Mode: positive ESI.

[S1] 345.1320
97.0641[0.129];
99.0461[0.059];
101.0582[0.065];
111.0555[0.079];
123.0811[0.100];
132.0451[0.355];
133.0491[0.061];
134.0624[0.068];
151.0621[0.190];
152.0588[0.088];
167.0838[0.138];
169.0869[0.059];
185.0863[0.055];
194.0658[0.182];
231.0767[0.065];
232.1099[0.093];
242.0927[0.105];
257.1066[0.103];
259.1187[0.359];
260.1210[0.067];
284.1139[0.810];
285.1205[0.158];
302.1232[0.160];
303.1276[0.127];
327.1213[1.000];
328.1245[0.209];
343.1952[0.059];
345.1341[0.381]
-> Losses from the precursor: H2O to 327.1213. Fragments with one fitting formula: 111.0555 C5H7N2O+. Formula: undetermined. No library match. Elutes at 57 s.

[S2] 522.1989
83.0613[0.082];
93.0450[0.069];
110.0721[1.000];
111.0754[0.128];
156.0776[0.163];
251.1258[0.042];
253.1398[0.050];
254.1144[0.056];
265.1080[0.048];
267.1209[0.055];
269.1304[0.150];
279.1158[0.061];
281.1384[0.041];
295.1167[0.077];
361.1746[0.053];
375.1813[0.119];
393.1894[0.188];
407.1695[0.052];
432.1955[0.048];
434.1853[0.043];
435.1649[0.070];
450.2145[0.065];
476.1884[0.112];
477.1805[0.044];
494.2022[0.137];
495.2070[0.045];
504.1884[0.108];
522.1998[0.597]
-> Losses from the precursor: H2O to 504.1884. Fragments with one fitting formula: 83.0613 C4H7N2+. Ranked ion formulas (unconfirmed): C24H33N3O8P+ 0.11. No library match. Elutes at 202 s.

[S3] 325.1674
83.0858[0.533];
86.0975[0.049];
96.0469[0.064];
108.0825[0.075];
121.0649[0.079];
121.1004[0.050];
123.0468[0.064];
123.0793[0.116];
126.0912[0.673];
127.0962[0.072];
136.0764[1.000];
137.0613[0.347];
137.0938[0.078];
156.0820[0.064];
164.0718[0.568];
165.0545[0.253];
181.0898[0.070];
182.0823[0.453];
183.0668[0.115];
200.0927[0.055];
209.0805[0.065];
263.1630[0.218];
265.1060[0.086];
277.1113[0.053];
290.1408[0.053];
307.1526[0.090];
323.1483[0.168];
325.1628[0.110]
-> Fragments with one fitting formula: 156.0820 C11H10N+, 83.0858 C6H11+. Formula: undetermined. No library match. Elutes at 225 s.

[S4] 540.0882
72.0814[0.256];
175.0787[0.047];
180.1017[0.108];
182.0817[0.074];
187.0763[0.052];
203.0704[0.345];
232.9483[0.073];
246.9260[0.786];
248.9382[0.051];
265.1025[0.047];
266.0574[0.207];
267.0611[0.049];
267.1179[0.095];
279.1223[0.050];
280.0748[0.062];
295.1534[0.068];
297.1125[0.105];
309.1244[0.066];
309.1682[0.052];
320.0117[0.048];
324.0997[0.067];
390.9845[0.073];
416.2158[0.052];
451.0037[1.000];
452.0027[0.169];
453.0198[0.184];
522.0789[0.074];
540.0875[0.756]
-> Fragments with one fitting formula: 72.0814 C4H10N+. Formula: undetermined. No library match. Elutes at 249 s.

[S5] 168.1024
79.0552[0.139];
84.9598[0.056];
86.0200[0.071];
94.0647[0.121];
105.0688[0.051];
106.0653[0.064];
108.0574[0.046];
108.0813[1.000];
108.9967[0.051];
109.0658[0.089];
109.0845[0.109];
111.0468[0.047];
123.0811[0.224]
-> Ion C9H14NO2+, likely [M+H]+ of C9H13NO2; structure open. Confidence 0.85. Elutes at 254 s.
Annotated peaks: 79.0552: C6H7+ (loss of C3H7NO2); 94.0647: C6H8N+ (loss of C3H6O2); 105.0688: C8H9+ (loss of CH5NO2); 106.0653: C7H8N+ (loss of C2H6O2); 108.0813: C7H10N+ (loss of C2H4O2); 109.0658: C7H9O+ (loss of C2H5NO)

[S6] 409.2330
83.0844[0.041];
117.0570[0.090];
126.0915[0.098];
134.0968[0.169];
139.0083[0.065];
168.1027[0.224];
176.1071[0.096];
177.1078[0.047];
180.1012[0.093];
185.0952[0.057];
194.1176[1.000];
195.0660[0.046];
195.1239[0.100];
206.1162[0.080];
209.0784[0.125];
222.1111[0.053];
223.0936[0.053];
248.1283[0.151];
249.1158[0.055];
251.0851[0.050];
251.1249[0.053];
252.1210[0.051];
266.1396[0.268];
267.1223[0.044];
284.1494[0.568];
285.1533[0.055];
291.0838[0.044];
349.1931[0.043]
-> Ion formula probably C21H33N2O6+. Confidence 0.52. Elutes at 264 s.
Annotated peaks: 83.0844: C6H11+; 126.0915: C7H12NO+; 134.0968: C9H12N+; 168.1027: C9H14NO2+; 176.1071: C11H14NO+; 180.1012: C10H14NO2+; 185.0952: C13H13O+; 194.1176: C11H16NO2+; 195.0660: C10H11O4+; 223.0936: C7H15N2O6+; 248.1283: C14H18NO3+; 251.1249: C9H19N2O6+; 266.1396: C14H20NO4+; 267.1223: C14H19O5+; 284.1494: C14H22NO5+

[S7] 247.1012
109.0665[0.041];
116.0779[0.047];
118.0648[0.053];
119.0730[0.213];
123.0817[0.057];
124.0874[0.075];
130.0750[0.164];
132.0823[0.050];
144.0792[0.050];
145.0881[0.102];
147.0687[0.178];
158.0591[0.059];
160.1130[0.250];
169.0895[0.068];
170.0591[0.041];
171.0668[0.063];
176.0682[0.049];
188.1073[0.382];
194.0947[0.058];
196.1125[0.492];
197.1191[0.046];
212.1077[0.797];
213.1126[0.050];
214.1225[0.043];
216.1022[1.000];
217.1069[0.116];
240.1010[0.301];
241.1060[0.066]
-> Fragments with one fitting formula: 160.1130 C11H14N+. Formula: undetermined. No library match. Elutes at 266 s.

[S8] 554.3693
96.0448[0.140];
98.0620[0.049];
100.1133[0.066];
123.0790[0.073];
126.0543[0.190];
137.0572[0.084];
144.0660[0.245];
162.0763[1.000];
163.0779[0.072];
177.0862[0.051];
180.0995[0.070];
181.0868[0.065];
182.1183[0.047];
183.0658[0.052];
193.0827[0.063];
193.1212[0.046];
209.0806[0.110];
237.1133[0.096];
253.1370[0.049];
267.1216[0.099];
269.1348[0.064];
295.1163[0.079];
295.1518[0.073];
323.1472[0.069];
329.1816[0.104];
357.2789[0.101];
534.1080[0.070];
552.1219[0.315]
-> Ion formula probably C30H52NO8+. Confidence 0.54. Elutes at 290 s.
Annotated peaks: 96.0448: C5H6NO+; 100.1133: C6H14N+; 126.0543: C6H8NO2+; 144.0660: C6H10NO3+; 162.0763: C6H12NO4+; 181.0868: C10H13O3+; 182.1183: C10H16NO2+; 183.0658: C9H11O4+; 193.1212: C12H17O2+; 237.1133: C13H17O4+; 267.1216: C14H19O5+; 269.1348: C21H17+; 295.1163: C15H19O6+; 323.1472: C17H23O6+; 357.2789: C24H37O2+

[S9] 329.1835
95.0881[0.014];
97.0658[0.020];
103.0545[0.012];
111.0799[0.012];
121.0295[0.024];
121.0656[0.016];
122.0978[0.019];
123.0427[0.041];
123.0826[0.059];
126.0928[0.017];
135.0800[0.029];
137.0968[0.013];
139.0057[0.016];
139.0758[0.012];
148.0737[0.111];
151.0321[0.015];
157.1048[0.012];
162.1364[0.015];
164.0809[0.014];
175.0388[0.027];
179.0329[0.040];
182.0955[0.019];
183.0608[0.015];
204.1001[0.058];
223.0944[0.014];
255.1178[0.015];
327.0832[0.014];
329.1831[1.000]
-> Fragments with one fitting formula: 126.0928 C7H12NO+, 122.0978 C8H12N+, 103.0545 C8H7+, 97.0658 C6H9O+. Formula: undetermined. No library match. Elutes at 291 s.

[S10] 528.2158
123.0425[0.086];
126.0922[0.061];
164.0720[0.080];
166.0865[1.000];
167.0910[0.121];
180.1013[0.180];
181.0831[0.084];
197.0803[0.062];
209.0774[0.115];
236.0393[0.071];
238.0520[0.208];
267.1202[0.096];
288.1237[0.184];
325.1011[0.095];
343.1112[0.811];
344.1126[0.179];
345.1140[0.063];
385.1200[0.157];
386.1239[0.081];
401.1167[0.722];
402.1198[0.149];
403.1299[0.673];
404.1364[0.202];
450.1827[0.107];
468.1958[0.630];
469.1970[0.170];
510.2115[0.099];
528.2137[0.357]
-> Ion formula probably C27H34N3O6S+. Confidence 0.66. Elutes at 301 s.
Annotated peaks: 126.0922: C7H12NO+; 164.0720: C9H10NO2+; 166.0865: C9H12NO2+; 180.1013: C10H14NO2+; 181.0831: C5H13N2O5+; 236.0393: C11H10NO3S+; 267.1202: C18H19S+; 325.1011: C18H17N2O2S+; 343.1112: C18H19N2O3S+; 385.1200: C20H21N2O4S+; 386.1239: C24H20NO2S+; 401.1167: C20H21N2O5S+; 403.1299: C20H23N2O5S+; 468.1958: C25H30N3O4S+ (loss of C2H4O2); 528.2137: C27H34N3O6S+ (precursor)

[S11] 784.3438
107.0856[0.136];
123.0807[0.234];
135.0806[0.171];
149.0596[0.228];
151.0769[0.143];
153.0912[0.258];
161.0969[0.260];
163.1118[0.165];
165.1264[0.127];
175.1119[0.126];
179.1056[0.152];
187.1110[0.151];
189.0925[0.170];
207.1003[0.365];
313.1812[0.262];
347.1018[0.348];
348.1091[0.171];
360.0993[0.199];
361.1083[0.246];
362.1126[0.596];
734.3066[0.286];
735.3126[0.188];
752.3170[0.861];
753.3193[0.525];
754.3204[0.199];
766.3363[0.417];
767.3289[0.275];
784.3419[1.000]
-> Ion formula probably C43H50N3O11+. Confidence 0.80. Elutes at 328 s.
Annotated peaks: 107.0856: C8H11+; 135.0806: C9H11O+; 149.0596: C9H9O2+; 151.0769: C9H11O2+; 153.0912: C9H13O2+; 161.0969: C11H13O+; 163.1118: C11H15O+; 175.1119: C12H15O+; 189.0925: C12H13O2+; 313.1812: C20H25O3+; 347.1018: C20H15N2O4+; 348.1091: C17H18NO7+; 360.0993: C20H14N3O4+; 361.1083: C22H17O5+; 362.1126: C20H16N3O4+; 734.3066: C42H44N3O9+ (loss of CH6O2); 752.3170: C42H46N3O10+ (loss of CH4O); 766.3363: C43H48N3O10+ (loss of H2O); 784.3419: C43H50N3O11+ (precursor)
Structure candidates for C43H49N3O11 [M+H]+, most likely first: 23% COC1C=COC2(C)Oc3c(C)c(=O)c4c(O)c(c5[nH]c6ccccc6nc5c4c3C2=O)NC(=O)C(C)=CC=CC(C)C(O)C(C)C(O)C(C)C(OC(C)=O)C1C; 11% COC1C=COC2(C)Oc3c(C)c(O)c4c(c3C2=O)-c2nc3cc(C)ccn3c2C(=NC(=O)C(C)=CC=CC(C)C(O)C(C)C(O)C(C)C(OC(C)=O)C1C)C4=O; 9% COC1C=COC2(C)Oc3c(C)c(O)c4c(O)c(c5c(nc6cc(C)ccn65)c4c3C2=O)NC(=O)C(C)=CC=CC(C)C(O)C(C)C(=O)C(C)C(OC(C)=O)C1C; 8% C=C1C(OC)C=COC2(C)Oc3c(C)c(O)c4c(O)c(c5c(nc6cc(C)ccn65)c4c3C2=O)NC(=O)C(C)=CC=CC(C)C(O)C(C)C(O)C(C)C1OC(C)=O; 49% other

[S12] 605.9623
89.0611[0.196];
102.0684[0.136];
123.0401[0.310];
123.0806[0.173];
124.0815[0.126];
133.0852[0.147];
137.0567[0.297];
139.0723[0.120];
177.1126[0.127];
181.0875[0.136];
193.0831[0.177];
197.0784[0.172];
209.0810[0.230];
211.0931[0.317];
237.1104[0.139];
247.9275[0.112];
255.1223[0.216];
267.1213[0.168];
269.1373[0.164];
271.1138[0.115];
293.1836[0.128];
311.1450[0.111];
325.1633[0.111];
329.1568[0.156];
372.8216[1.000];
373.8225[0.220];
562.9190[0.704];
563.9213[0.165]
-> Fragments with one fitting formula: 89.0611 C4H9O2+. Often a marker: 89.0611 (polyethylene glycol unit); isomers are possible. Formula: undetermined. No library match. Elutes at 334 s.

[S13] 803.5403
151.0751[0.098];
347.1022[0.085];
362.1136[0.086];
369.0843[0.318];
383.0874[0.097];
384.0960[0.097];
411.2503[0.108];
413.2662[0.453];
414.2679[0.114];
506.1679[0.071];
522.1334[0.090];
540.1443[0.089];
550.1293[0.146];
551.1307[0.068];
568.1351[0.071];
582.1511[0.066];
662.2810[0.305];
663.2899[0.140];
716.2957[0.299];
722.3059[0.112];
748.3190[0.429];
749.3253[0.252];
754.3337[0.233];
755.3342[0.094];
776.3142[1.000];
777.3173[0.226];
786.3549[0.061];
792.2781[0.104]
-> Ion formula C48H76NaO8+; adduct and structure open. A better scan would help confirm this. Much of the strong signal is not assigned to this ion. Elutes at 371 s.

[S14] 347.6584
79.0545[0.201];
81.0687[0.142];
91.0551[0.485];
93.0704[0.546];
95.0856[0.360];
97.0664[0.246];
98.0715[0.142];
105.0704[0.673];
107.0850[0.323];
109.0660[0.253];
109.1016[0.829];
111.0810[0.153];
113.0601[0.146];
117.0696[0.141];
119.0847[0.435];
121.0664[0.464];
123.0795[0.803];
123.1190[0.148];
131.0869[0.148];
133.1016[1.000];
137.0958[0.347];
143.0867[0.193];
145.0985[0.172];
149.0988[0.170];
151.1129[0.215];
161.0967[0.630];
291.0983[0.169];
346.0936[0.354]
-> Fragments with one fitting formula: 143.0867 C11H11+, 133.1016 C10H13+, 131.0869 C10H11+, 109.1016 C8H13+, 109.0660 C7H9O+, 105.0704 C8H9+, 95.0856 C7H11+, 93.0704 C7H9+, 91.0551 C7H7+, 79.0545 C6H7+. Often a marker: 91.0551 (benzyl or tropylium); isomers are possible. Formula: undetermined. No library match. Elutes at 376 s.

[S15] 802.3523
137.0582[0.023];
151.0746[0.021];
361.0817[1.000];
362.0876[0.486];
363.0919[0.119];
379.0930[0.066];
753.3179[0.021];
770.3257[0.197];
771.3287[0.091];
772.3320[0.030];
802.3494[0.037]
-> Ion C43H52N3O12+, likely [M+H]+ of C43H51N3O12; structure open. Confidence 0.73. Elutes at 405 s.
Annotated peaks: 361.0817: C20H13N2O5+; 379.0930: C20H15N2O6+; 770.3257: C42H48N3O11+ (loss of CH4O); 802.3494: C43H52N3O12+ (precursor)
Structure candidates for C43H51N3O12 [M+H]+, most likely first: 11% COC1C=COC2(C)Oc3c(C)c(O)c4c(O)c(c5c(nc6cc(C)ccn65)c4c3C2=O)NC(=O)C(C)=CC=CC(C)C(O)C(C)C(O)C(C)(O)C(OC(C)=O)C1C; 9% COC1C=COC2(C)Oc3c(C)c(O)c4c(O)c(c5c(nc6cc(C)ccn65)c4c3C2=O)NC(=O)C(C)=CC=CC(C)C(O)C(C)(O)C(O)C(C)C(OC(C)=O)C1C; 7% COC1C=COC2(C)Oc3c(C)c(O)c4c(O)c(c(C=Nc5ccncc5)c(O)c4c3C2=O)NC(=O)C(C)=CC=CC(C)C(O)C(C)C(O)C(C)C(OC(C)=O)C1C; 6% COC1C=COC2(C)Oc3c(C)c(O)c4c(O)c(c5c(nc6cc(CO)ccn65)c4c3C2=O)NC(=O)C(C)=CC=CC(C)C(O)C(C)C(O)C(C)C(OC(C)=O)C1C; 4% COC1C=COC2(C)Oc3c(C)c(O)c4c(O)c(c(C=Nc5ccccn5)c(O)c4c3C2=O)NC(=O)C(C)=CC=CC(C)C(O)C(C)C(O)C(C)C(OC(C)=O)C1C; 63% other

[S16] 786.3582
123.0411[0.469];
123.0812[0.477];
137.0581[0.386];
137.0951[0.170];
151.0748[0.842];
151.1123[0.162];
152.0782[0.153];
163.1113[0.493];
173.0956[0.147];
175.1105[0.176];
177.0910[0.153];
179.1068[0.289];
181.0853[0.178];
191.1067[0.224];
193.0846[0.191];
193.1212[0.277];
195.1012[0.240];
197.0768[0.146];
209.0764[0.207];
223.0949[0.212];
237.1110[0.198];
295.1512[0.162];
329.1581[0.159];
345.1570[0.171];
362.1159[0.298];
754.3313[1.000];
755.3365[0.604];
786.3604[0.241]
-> [M+H]+ of C43H51N3O11; best candidate, uncertain: Rifaximin, COC1C=COC2(C)Oc3c(C)c(O)c4c(O)c(c5c(nc6cc(C)ccn65)c4c3C2=O)NC(=O)C(C)=CC=CC(C)C(O)C(C)C(O)C(C)C(OC(C)=O)C1C. Confidence 0.67. Elutes at 439 s.
Annotated peaks: 151.0748: C9H11O2+; 151.1123: C10H15O+; 163.1113: C11H15O+; 173.0956: C12H13O+; 177.0910: C11H13O2+; 179.1068: C11H15O2+; 181.0853: C10H13O3+; 191.1067: C12H15O2+; 195.1012: C11H15O3+; 295.1512: C11H23N2O7+; 345.1570: C16H25O8+; 754.3313: C42H48N3O10+ (loss of CH4O); 786.3604: C43H52N3O11+ (precursor)
Structure candidates for C43H51N3O11 [M+H]+, most likely first: 67% Rifaximin, COC1C=COC2(C)Oc3c(C)c(O)c4c(O)c(c5c(nc6cc(C)ccn65)c4c3C2=O)NC(=O)C(C)=CC=CC(C)C(O)C(C)C(O)C(C)C(OC(C)=O)C1C; 14% COC1C=COC2(C)Oc3c(C)c(O)c4c(c3C2=O)C(N)=C(Nc2ccccc2)C(=NC(=O)C(C)=CC=CC(C)C(O)C(C)C(O)C(C)C(OC(C)=O)C1C)C4=O; 4% COC(=O)C1C(C)C(OC)C=COC2(C)Oc3c(C)c(O)c4c(O)c(c5c(nc6cc(C)ccn65)c4c3C2=O)NC(=O)C(C)=CC=CC(C)C(O)C(C)C(O)C1C; 15% other

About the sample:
Species named by the depositors: Homo sapiens
Instrument: maXis
Study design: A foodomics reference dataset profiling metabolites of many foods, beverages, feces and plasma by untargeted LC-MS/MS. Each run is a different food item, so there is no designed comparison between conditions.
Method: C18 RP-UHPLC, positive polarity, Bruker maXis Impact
Extract: ethanol
Study: CIAO C18-LC-MS/MS Positive Polarity
Tags: fecal, plasma, food
